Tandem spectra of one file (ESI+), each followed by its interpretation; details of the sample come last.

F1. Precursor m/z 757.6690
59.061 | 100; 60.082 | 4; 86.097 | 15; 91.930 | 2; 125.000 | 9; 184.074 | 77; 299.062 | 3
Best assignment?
Low-mass fragments fit 86.097 C5H12N+, 59.061 C2H7N2+. No confident formula. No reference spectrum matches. RT 863 s.

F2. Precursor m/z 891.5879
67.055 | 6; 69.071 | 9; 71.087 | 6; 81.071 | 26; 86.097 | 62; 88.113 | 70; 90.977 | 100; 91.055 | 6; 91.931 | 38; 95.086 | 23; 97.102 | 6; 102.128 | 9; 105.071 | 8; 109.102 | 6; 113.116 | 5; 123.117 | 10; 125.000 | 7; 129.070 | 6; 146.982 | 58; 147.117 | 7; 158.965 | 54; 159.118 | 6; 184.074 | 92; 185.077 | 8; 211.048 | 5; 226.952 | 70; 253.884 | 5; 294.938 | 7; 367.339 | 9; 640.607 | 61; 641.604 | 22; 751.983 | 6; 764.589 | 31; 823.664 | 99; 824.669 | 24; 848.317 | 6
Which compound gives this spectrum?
Low-mass fragments fit 159.118 C12H15+, 129.070 C10H9+, 123.117 C9H15+, 109.102 C8H13+, 105.071 C8H9+, 102.128 C6H16N+, 97.102 C7H13+, 95.086 C7H11+, 91.055 C7H7+, 88.113 C5H14N+, 86.097 C5H12N+, 81.071 C6H9+, 71.087 C5H11+, 69.071 C5H9+, 67.055 C5H7+. No confident formula. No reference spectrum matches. RT 866 s.

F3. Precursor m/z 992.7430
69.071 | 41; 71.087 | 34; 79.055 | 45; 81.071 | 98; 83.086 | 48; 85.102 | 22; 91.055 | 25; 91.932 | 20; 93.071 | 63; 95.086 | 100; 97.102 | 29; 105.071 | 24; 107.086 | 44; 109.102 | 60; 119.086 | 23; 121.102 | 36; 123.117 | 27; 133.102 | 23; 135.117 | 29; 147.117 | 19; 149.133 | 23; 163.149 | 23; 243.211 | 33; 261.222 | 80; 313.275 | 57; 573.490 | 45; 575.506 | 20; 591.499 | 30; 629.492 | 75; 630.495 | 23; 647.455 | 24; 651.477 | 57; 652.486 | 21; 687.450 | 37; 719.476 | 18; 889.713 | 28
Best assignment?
Low-mass fragments fit 163.149 C12H19+, 149.133 C11H17+, 135.117 C10H15+, 123.117 C9H15+, 121.102 C9H13+, 119.086 C9H11+, 109.102 C8H13+, 107.086 C8H11+, 105.071 C8H9+, 97.102 C7H13+, 95.086 C7H11+, 93.071 C7H9+, 91.055 C7H7+, 85.102 C6H13+, 83.086 C6H11+, 81.071 C6H9+, 79.055 C6H7+, 71.087 C5H11+, 69.071 C5H9+. No confident formula. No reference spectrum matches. RT 865 s.

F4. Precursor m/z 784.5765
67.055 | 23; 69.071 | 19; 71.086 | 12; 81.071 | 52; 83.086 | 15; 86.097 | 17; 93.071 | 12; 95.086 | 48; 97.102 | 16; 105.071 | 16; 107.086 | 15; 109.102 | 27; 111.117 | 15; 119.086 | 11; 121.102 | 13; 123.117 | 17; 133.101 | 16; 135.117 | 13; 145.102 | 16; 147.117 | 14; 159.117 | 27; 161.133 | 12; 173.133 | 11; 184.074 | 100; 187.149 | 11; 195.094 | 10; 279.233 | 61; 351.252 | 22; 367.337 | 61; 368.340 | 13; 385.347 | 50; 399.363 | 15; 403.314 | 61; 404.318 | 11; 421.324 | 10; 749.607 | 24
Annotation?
Low-mass fragments fit 123.117 C9H15+, 121.102 C9H13+, 119.086 C9H11+, 111.117 C8H15+, 109.102 C8H13+, 107.086 C8H11+, 105.071 C8H9+, 97.102 C7H13+, 95.086 C7H11+, 93.071 C7H9+, 86.097 C5H12N+, 83.086 C6H11+, 81.071 C6H9+, 71.086 C5H11+, 69.071 C5H9+, 67.055 C5H7+. No confident formula. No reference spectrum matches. RT 865 s.

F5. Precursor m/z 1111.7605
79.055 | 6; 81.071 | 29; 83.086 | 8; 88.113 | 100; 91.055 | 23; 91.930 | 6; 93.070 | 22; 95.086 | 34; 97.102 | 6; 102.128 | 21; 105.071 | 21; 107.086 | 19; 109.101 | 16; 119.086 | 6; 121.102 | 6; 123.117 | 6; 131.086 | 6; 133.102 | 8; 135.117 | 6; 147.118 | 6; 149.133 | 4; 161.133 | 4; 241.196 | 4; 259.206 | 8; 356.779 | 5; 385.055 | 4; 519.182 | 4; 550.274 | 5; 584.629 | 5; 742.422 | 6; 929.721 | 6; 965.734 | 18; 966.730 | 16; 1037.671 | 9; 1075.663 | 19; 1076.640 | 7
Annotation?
Low-mass fragments fit 147.118 C11H15+, 135.117 C10H15+, 133.102 C10H13+, 123.117 C9H15+, 121.102 C9H13+, 109.101 C8H13+, 107.086 C8H11+, 105.071 C8H9+, 102.128 C6H16N+, 97.102 C7H13+, 95.086 C7H11+, 93.070 C7H9+, 91.055 C7H7+, 88.113 C5H14N+, 83.086 C6H11+, 81.071 C6H9+, 79.055 C6H7+. No confident formula. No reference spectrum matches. RT 862 s.

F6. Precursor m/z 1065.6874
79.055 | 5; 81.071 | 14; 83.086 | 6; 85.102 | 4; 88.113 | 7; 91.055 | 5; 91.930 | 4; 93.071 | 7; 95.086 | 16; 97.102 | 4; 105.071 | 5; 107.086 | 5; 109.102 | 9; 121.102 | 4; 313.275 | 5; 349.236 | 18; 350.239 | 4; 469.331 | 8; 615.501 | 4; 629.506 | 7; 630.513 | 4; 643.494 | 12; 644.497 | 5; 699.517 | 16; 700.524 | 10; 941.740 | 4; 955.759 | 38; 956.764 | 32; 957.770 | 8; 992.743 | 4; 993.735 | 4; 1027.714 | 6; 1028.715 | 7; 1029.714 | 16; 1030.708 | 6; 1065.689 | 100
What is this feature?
Mass differences fit HCl to 1029.714. Low-mass fragments fit 121.102 C9H13+, 109.102 C8H13+, 107.086 C8H11+, 105.071 C8H9+, 97.102 C7H13+, 95.086 C7H11+, 93.071 C7H9+, 91.055 C7H7+, 88.113 C5H14N+, 85.102 C6H13+, 83.086 C6H11+, 81.071 C6H9+, 79.055 C6H7+. No confident formula. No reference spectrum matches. RT 862 s.

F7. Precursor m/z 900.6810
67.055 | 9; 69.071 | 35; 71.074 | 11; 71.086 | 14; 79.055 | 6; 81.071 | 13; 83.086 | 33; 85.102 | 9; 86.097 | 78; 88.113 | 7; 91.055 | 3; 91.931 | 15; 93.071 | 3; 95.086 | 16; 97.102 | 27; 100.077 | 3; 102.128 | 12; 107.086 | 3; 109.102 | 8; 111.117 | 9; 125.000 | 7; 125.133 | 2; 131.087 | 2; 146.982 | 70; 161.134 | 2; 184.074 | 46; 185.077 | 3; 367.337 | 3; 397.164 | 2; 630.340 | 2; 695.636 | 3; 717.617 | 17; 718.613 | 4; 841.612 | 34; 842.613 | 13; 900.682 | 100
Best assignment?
Mass differences fit C3H9N to 841.612. Low-mass fragments fit 111.117 C8H15+, 109.102 C8H13+, 102.128 C6H16N+, 97.102 C7H13+, 95.086 C7H11+, 88.113 C5H14N+, 86.097 C5H12N+, 85.102 C6H13+, 83.086 C6H11+, 81.071 C6H9+, 79.055 C6H7+, 71.086 C5H11+, 69.071 C5H9+, 67.055 C5H7+. No confident formula. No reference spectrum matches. RT 865 s.

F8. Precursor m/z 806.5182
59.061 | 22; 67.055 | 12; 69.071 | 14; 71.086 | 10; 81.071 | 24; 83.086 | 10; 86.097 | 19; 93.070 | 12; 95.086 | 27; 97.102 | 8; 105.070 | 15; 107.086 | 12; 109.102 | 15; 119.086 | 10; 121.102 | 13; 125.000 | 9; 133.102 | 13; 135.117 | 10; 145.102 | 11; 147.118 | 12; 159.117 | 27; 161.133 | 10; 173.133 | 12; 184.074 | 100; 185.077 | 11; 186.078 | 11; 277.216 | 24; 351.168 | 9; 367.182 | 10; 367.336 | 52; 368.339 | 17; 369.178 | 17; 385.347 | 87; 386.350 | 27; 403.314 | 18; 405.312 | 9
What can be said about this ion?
Low-mass fragments fit 161.133 C12H17+, 147.118 C11H15+, 135.117 C10H15+, 121.102 C9H13+, 119.086 C9H11+, 109.102 C8H13+, 107.086 C8H11+, 105.070 C8H9+, 97.102 C7H13+, 95.086 C7H11+, 93.070 C7H9+, 86.097 C5H12N+, 83.086 C6H11+, 81.071 C6H9+, 71.086 C5H11+, 69.071 C5H9+, 67.055 C5H7+, 59.061 C2H7N2+. No confident formula. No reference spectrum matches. RT 864 s.

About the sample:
Source: Homo sapiens
Mass spectrometer: Q-Exactive
Preparation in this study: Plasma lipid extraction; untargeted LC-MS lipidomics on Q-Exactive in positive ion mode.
Material: plasma
Method: positive mode LC-MS, Q-Exactive
Clinical group: normal control
Study: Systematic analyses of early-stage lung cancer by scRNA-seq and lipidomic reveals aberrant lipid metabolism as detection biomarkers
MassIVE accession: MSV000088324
